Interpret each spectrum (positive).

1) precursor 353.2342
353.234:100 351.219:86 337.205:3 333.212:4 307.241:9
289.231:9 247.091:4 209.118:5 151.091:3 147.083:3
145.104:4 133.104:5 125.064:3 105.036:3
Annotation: Best ion formula, uncertain: C18H34NaO5+. This scan alone may not settle the call. tR 4.7 min.

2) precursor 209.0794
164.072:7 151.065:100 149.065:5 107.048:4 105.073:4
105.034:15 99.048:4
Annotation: The ion is C9H14NaO4+. This ion alone may not settle the call. Much of the strong signal is not assigned to this ion. tR 2.8 min.

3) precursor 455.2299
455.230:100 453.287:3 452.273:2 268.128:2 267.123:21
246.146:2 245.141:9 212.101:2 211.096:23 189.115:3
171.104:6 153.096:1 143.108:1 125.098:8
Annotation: Best ion formula, uncertain: C21H36NaO9+. tR 4.8 min.
Peaks: 125.098: C8H13O+; 143.108: C8H15O2+; 171.104: C9H15O3+; 189.115: C9H17O4+; 245.141: C12H21O5+; 455.230: precursor

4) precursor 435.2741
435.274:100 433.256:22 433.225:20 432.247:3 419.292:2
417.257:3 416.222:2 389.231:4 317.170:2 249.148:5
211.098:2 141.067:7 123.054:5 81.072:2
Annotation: Neutral losses: C2H6O to 389.231. Formula: undetermined. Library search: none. tR 5.1 min.

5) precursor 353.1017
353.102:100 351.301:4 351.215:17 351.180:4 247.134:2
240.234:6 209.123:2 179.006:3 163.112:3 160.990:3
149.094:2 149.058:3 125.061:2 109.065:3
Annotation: Best ion formula, uncertain: C18H18NaO6+. This scan alone may not settle the call. tR 5.1 min.

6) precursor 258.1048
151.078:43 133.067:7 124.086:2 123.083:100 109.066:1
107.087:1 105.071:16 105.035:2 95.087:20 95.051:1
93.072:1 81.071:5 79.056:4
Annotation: Small ions: 123.083 C8H11O+, 95.087 C7H11+. Formula: undetermined. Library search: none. tR 4.6 min.

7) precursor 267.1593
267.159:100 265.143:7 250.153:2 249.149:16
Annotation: Best ion formula, uncertain: C15H23O4+. tR 3.4 min.
Peaks: 249.149: C15H21O3+ loss of H2O; 267.159: precursor

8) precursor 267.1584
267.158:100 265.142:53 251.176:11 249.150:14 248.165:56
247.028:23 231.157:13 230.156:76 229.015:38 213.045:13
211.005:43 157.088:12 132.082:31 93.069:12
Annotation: Best ion formula, uncertain: C13H24NaO4+. This scan alone may not settle the call. Much of the strong signal is not assigned to this ion. tR 3.1 min.

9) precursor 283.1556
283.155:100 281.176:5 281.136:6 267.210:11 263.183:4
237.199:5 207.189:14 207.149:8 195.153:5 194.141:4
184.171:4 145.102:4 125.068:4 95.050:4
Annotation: Formula: undetermined. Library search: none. tR 3.7 min.

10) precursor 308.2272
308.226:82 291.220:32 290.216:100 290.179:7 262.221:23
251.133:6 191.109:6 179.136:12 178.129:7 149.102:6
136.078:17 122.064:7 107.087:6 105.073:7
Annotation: Neutral losses: H2O to 290.216, CH2O2 to 262.221. Small ions: 107.087 C8H11+. Formula: undetermined. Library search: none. tR 4.2 min.

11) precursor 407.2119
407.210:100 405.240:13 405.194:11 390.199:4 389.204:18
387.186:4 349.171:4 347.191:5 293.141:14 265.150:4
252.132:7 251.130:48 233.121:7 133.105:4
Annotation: Neutral losses: H2O to 389.204, C2H4O2 to 347.191. Tentative formulas, best first: C22H29F2N2O3+ 0.72. Top candidate: [M+H]+ of C22H28F2N2O3. Under C22H29F2N2O3+: assigned ions: 389.204 C22H27F2N2O2+, 349.171 C19H23F2N2O2+, 347.191 C20H25F2N2O+, 265.150 C15H19F2N2+. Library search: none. tR 4.2 min.

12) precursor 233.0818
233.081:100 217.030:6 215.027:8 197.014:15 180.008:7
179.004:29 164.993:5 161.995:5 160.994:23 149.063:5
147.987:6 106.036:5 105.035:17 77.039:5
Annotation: Best ion formula, uncertain: C11H14NaO4+. This scan alone may not settle the call. tR 3.7 min.

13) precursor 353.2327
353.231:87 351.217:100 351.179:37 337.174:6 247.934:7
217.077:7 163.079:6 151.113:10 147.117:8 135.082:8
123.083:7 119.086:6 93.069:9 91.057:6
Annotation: Best ion formula, uncertain: C18H34NaO5+. This scan alone may not settle the call. tR 5.0 min.

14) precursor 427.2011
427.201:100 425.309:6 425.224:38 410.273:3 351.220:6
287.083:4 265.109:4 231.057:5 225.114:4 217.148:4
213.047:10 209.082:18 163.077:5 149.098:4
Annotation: Formula: undetermined. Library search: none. tR 4.4 min.

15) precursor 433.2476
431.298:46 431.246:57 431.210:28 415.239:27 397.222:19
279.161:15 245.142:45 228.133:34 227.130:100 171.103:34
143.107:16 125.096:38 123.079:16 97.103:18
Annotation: The ion is C21H37O9+. This scan alone may not settle the call. tR 4.9 min.

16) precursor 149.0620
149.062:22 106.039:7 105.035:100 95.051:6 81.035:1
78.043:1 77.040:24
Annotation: Tentative formulas, best first: C6H13O2S+ 0.43. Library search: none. tR 3.7 min.

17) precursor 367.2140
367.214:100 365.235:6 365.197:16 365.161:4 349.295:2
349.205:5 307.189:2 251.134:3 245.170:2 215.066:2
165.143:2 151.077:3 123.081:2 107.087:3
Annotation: Neutral losses: H2O to 349.205. Small ions: 107.087 C8H11+. Formula: undetermined. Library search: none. tR 4.5 min.

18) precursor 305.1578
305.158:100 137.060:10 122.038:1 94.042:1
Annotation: Likely Hexaethylene glycol, OCCOCCOCCOCCOCCOCCO (C12H26O7, [M+Na]+). This ion alone may not settle the call. tR 2.3 min.
Peaks: 137.060: C8H9O2+; 305.158: precursor

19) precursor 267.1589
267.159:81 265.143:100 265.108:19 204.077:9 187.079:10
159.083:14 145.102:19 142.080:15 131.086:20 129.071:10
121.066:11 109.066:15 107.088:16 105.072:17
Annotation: Best ion formula, uncertain: C15H23O4+. tR 3.3 min.

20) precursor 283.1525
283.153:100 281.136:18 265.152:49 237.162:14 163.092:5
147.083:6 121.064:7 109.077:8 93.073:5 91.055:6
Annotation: Best ion formula, uncertain: C13H24NaO5+. This scan alone may not settle the call. tR 2.7 min.

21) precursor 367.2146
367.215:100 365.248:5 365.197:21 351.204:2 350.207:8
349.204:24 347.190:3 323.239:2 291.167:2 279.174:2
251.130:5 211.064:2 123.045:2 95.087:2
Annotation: Neutral losses: H2O to 349.204. Small ions: 95.087 C7H11+. Tentative formulas, best first: C21H27N4O2+ 0.32. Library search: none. tR 3.8 min.

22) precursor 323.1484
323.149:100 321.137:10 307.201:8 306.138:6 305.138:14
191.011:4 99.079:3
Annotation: Best ion formula, uncertain: C17H23O6+. This ion alone may not settle the call. tR 3.0 min.

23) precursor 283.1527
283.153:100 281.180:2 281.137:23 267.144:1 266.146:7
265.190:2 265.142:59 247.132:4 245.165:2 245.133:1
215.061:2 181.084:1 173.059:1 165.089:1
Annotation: Best ion formula, uncertain: C13H24NaO5+. tR 2.9 min.
Peaks: 265.142: C13H22NaO4+ loss of H2O; 283.153: precursor

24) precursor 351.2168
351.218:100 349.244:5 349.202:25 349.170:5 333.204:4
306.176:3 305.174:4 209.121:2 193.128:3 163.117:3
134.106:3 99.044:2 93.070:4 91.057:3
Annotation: Best ion formula, uncertain: C18H32NaO5+. This scan alone may not settle the call. tR 4.9 min.

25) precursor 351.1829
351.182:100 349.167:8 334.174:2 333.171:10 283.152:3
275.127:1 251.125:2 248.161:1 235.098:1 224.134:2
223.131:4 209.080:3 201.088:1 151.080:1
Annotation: Best ion formula, uncertain: C17H28NaO6+. This scan alone may not settle the call. tR 3.7 min.
Peaks: 201.088: C11H14NaO2+; 333.171: C17H26NaO5+ loss of H2O; 351.182: precursor

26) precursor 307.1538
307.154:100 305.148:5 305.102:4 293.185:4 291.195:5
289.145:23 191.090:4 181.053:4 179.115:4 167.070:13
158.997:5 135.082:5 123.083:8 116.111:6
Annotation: Neutral losses: H2O to 289.145. Formula: undetermined. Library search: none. tR 3.3 min.

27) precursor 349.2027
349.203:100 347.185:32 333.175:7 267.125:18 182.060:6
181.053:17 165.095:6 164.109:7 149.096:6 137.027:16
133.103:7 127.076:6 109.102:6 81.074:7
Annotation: Best ion formula, uncertain: C18H30NaO5+. This ion alone may not settle the call. tR 4.7 min.

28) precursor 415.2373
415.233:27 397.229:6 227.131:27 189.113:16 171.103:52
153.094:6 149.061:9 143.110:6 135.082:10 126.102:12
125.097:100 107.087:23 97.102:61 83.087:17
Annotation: Best ion formula, uncertain: C21H35O8+. tR 4.8 min.
Peaks: 83.087: C6H11+; 97.102: C7H13+; 107.087: C8H11+; 125.097: C8H13O+; 135.082: C9H11O+; 149.061: C9H9O2+; 171.103: C9H15O3+; 189.113: C9H17O4+; 227.131: C12H19O4+; 415.233: precursor

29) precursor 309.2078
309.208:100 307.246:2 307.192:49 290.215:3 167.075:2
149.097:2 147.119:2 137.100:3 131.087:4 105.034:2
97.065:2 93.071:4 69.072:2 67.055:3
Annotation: Tentative formulas, best first: C18H29O4+ 0.53. Top candidate: [M+H]+ of C18H28O4. Under C18H29O4+: peaks explained: 149.097 C10H13O+, 131.087 C10H11+, 105.034 C7H5O+, 93.071 C7H9+, 67.055 C5H7+. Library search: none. tR 4.5 min.

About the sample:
Source: Homo sapiens
Instrument: maXis
Sample metadata: clinical group: pregnant; material: rectal swab; treatment: after probiotic supplement; method: C18 RP-UHPLC, positive, Bruker maXis Impact
Title: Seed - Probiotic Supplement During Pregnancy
